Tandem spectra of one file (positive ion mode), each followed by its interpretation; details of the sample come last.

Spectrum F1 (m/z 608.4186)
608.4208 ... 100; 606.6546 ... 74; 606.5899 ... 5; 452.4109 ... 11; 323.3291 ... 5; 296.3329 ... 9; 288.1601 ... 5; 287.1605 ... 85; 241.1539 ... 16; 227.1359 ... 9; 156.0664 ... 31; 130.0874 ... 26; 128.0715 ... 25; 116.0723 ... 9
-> Best ion formula, uncertain: C36H60NNaO3P+. Another ion of the same compound would help confirm this. Retention time: 582 s.

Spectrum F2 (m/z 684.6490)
668.6415 ... 6; 667.6439 ... 14; 666.6406 ... 34 [C42H84NO4+]; 648.6313 ... 13 [C42H82NO3+]; 384.3813 ... 5; 318.2986 ... 7; 301.2943 ... 7; 300.2895 ... 39 [C18H38NO2+]; 283.2828 ... 20; 282.2795 ... 100 [C18H36NO+]; 270.2809 ... 5 [C17H36NO+]; 265.2528 ... 16 [C18H33O+]; 264.2685 ... 46 [C18H34N+]; 252.2670 ... 13
-> Tentatively the lipid Cer 42:0;O4 (C42H85NO5, [M+H]+). Estimated probability 0.53. Retention time: 551 s.

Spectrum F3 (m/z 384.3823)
382.4398 ... 25; 352.3625 ... 17; 338.3659 ... 13; 298.3102 ... 22 [C19H40NO+]; 297.2971 ... 14; 296.2938 ... 100 [C19H38NO+]; 282.2762 ... 11; 280.2997 ... 17 [C19H38N+]; 226.2514 ... 14; 198.2210 ... 27 [C13H28N+]; 156.1747 ... 10 [C10H22N+]; 142.1627 ... 11; 128.1449 ... 27 [C8H18N+]; 114.1293 ... 10
-> Composition C24H50NO2+; not identified further. A better scan would help confirm this. Estimated probability 0.91. Retention time: 542 s.

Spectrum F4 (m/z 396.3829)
394.4021 ... 15; 378.3694 ... 2; 355.3743 ... 3; 354.3725 ... 12 [C23H48NO+]; 340.3567 ... 4 [C22H46NO+]; 338.3842 ... 3; 336.3631 ... 3; 328.3557 ... 21; 312.3646 ... 5 [C21H46N+]; 311.3509 ... 20; 310.3470 ... 100 [C21H44N+]; 272.2918 ... 4; 254.2852 ... 4 [C17H36N+]; 244.2634 ... 9 [C15H34NO+]
-> Best ion formula, uncertain: C25H50NO2+. Estimated probability 0.64. Retention time: 582 s.

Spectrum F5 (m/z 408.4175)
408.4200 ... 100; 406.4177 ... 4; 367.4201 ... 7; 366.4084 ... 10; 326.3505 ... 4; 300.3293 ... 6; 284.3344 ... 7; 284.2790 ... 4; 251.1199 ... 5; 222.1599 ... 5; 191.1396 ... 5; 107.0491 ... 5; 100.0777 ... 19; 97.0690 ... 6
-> Best ion formula, uncertain: C27H54NO+. A better scan would help confirm this. Retention time: 591 s.

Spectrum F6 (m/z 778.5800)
778.5808 ... 100 [C43H81NNaO9+ (precursor)]; 706.6237 ... 1; 616.5275 ... 1 [C37H71NNaO4+]; 496.3222 ... 1; 348.2879 ... 1 [C20H39NNaO2+]; 219.1760 ... 1 [C15H23O+]; 184.0776 ... 1 [C12H10NO+]
-> Best ion formula, uncertain: C43H81NNaO9+. Estimated probability 0.59. Retention time: 556 s.

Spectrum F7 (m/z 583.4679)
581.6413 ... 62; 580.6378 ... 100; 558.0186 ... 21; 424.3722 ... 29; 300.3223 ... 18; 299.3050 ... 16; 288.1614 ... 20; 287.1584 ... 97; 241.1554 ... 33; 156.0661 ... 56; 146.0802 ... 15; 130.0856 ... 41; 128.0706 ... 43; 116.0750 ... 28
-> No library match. Formula: undetermined. Retention time: 554 s.

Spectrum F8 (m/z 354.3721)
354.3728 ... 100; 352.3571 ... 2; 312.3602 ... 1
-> Best ion formula, uncertain: C23H48NO+. Retention time: 559 s.

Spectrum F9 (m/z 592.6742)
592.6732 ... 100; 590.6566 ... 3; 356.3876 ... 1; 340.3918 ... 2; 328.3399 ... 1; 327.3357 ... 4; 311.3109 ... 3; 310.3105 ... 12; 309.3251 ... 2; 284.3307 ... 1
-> Best ion formula, uncertain: C41H86N+. Retention time: 569 s.

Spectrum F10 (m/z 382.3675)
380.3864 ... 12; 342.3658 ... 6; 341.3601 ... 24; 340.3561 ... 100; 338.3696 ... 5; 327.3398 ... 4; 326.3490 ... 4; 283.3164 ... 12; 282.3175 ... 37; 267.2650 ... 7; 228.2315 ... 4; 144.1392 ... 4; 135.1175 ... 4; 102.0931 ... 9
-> Composition C24H48NO2+; not identified further. A better scan would help confirm this. Retention time: 559 s.

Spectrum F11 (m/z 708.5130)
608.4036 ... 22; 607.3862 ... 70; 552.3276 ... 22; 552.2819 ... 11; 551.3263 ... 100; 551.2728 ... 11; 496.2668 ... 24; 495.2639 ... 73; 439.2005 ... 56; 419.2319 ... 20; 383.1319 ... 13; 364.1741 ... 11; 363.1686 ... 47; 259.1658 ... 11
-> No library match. Ranked ion formulas (unconfirmed): C37H75NO9P+ 0.10. Retention time: 590 s.

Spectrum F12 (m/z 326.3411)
326.3406 ... 100 [C21H44NO+ (precursor)]; 324.3231 ... 3; 309.3382 ... 2; 308.3311 ... 2 [C21H42N+]; 306.3228 ... 1; 292.2923 ... 1; 283.3167 ... 4; 282.3167 ... 14 [C19H40N+]; 280.3012 ... 1 [C19H38N+]; 135.1050 ... 1; 109.0999 ... 1; 98.1030 ... 1; 96.0808 ... 1 [C6H10N+]; 95.0858 ... 1 [C7H11+]
-> Best ion formula, uncertain: C21H44NO+. A better scan would help confirm this. Estimated probability 0.83. Retention time: 543 s.

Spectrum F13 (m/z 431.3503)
431.3531 ... 15 [C28H47O3+ (precursor)]; 207.1021 ... 29 [C12H15O3+]; 203.1074 ... 12 [C13H15O2+]; 193.0915 ... 21; 182.1184 ... 17; 179.1068 ... 15 [C11H15O2+]; 179.0719 ... 10 [C10H11O3+]; 175.0754 ... 11 [C11H11O2+]; 168.0760 ... 14; 167.0709 ... 100 [C9H11O3+]; 165.0560 ... 25 [C9H9O3+]; 161.0593 ... 10 [C10H9O2+]; 151.0770 ... 28 [C9H11O2+]; 137.0597 ... 15 [C8H9O2+]
-> Best ion formula, uncertain: C28H47O3+. Estimated probability 0.72. Retention time: 551 s.
Structure candidates for C28H46O3 [M+H]+, most likely first: CC1=C(C)C2=C(CCC(C)(CCCC(C)CCCC(C)CCCC(C)C)O2)C(=O)C1=O, p=11%; CC(=CCC1=C(O)C(C)=C(C)C(=O)C1=O)CCCC(C)CCCC(C)CCCC(C)C, p=6%; Cc1c(O)cc2c(c1C)OC(C)(CCCC(C)CCCC(C)CCCC(C)C)CC2=O, p=5%; Cc1c(O)cc2c(c1C=O)OC(C)(CCCC(C)CCCC(C)CCCC(C)C)CC2, p=3%; none of these, p=75%

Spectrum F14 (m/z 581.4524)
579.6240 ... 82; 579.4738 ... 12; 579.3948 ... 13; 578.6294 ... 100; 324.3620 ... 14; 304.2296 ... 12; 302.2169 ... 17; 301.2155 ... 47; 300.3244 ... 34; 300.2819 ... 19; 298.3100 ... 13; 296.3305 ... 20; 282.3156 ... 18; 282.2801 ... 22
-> Composition C36H62NaO4+; not identified further. A better scan would help confirm this. Much of the strong signal is not assigned to this ion. Retention time: 573 s.

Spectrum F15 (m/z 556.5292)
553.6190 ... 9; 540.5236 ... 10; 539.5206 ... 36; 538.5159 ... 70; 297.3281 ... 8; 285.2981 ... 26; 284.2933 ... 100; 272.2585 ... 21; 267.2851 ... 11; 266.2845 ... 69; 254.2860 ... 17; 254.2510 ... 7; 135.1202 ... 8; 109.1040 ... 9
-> Composition C34H70NO4+; not identified further. A better scan would help confirm this. Retention time: 587 s.

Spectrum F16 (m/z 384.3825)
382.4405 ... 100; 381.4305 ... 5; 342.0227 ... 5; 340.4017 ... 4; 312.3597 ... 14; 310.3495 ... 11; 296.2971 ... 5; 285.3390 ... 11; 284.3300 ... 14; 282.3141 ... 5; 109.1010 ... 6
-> Composition C24H50NO2+; not identified further. A better scan would help confirm this. Much of the strong signal is not assigned to this ion. Retention time: 583 s.

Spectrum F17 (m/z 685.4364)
685.4388 ... 100 [C42H63NaO4P+ (precursor)]; 683.5657 ... 1; 630.3702 ... 7; 629.3715 ... 19 [C38H55NaO4P+]; 616.5386 ... 1; 573.3150 ... 4 [C34H47NaO4P+]; 441.2091 ... 2; 423.2085 ... 3; 417.3108 ... 2 [C21H47NaO4P+]; 367.1380 ... 2; 361.2436 ... 2; 307.2613 ... 1; 246.2101 ... 1; 229.1533 ... 2
-> C42H63NaO4P+; most likely C42H63O4P as [M+Na]+. No structure assigned. Another ion of the same compound would help confirm this. Estimated probability 0.77. Retention time: 593 s.

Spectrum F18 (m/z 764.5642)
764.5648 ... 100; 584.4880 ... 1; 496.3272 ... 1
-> Best ion formula, uncertain: C42H79NNaO9+. Estimated probability 0.64. Retention time: 540 s.

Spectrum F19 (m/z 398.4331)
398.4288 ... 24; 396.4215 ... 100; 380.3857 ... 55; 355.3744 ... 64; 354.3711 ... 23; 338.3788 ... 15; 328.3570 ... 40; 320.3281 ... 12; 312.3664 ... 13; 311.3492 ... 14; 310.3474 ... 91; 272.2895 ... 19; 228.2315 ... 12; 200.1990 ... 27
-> Best ion formula, uncertain: C26H56NO+. A better scan would help confirm this. Retention time: 560 s.

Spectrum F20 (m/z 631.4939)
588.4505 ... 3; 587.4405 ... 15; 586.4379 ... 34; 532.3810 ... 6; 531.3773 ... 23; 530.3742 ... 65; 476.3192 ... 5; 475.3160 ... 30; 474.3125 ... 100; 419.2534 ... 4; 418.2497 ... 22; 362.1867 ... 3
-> Best ion formula, uncertain: C37H68NaO6+. A better scan would help confirm this. Much of the strong signal is not assigned to this ion. Retention time: 580 s.

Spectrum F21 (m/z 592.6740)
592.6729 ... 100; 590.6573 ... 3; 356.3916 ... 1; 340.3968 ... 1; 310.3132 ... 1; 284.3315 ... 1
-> Composition C41H86N+; not identified further. A better scan would help confirm this. Retention time: 603 s.

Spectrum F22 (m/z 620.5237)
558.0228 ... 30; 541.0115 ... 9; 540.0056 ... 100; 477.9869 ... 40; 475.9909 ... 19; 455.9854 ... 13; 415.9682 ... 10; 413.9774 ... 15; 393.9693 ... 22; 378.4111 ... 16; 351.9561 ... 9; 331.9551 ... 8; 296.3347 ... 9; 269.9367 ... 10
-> Best ion formula, uncertain: C38H70NO5+. Much of the strong signal is not assigned to this ion. Retention time: 576 s.

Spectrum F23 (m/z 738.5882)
648.4208 ... 19; 647.4163 ... 40; 560.5279 ... 6 [C33H70NO5+]; 558.5226 ... 14; 396.3420 ... 9; 300.2910 ... 17 [C18H38NO2+]; 294.2792 ... 15 [C19H36NO+]; 278.2823 ... 8; 277.2709 ... 24; 276.2687 ... 100 [C19H34N+]; 247.2455 ... 7; 233.2319 ... 7; 145.0458 ... 8; 95.0880 ... 6
-> Likely the lipid HexCer 37:3;O2 (C43H79NO8, [M+H]+). Estimated probability 0.88. Retention time: 557 s.

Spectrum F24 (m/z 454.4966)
452.5185 ... 27; 301.3310 ... 17; 300.3259 ... 100 [C19H42NO+]; 283.3177 ... 2; 282.3149 ... 9 [C19H40N+]; 187.0356 ... 2
-> Best ion formula, uncertain: C30H64NO+. Estimated probability 0.81. Retention time: 546 s.

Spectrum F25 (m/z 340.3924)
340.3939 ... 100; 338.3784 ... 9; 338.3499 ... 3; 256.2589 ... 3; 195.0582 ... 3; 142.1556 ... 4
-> Best ion formula, uncertain: C23H50N+. Retention time: 601 s.

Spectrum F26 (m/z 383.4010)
383.4021 ... 100 [C24H51N2O+ (precursor)]; 381.3889 ... 5; 380.4269 ... 3; 342.3656 ... 3; 341.3987 ... 7; 341.3624 ... 32; 340.3569 ... 94 [C22H46NO+]; 322.3528 ... 9; 296.3326 ... 13 [C20H42N+]; 283.3222 ... 7; 282.3181 ... 28 [C19H40N+]; 176.1517 ... 3; 98.1021 ... 3; 95.0894 ... 2
-> Best ion formula, uncertain: C24H51N2O+. Estimated probability 0.70. Retention time: 569 s.

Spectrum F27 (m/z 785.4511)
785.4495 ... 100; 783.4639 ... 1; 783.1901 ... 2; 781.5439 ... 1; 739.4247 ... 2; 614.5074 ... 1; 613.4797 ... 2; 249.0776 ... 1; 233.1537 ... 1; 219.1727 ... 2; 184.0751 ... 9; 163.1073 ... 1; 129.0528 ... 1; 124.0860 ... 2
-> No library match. Formula: undetermined. Small ions: 163.1073 C6H15N2O3+. Retention time: 576 s.

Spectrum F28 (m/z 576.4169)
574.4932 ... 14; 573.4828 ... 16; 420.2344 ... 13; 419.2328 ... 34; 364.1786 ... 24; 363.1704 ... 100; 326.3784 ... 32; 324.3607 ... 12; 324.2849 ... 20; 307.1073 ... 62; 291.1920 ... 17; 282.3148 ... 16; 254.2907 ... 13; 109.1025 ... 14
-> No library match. Formula: undetermined. Small ions: 109.1025 C8H13+. Retention time: 541 s.

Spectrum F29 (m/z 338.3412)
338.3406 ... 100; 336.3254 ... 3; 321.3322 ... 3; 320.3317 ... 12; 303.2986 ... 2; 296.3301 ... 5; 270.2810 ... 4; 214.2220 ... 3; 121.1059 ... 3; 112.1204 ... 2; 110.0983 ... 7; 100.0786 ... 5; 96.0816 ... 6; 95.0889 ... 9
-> Composition C22H44NO+; not identified further. Retention time: 544 s.

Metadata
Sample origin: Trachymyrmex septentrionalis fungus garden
Mass spectrometer: maXis
Method: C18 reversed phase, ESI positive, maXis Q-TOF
Material: fungus garden
Extract: dichloromethane:methanol 2:1
Title: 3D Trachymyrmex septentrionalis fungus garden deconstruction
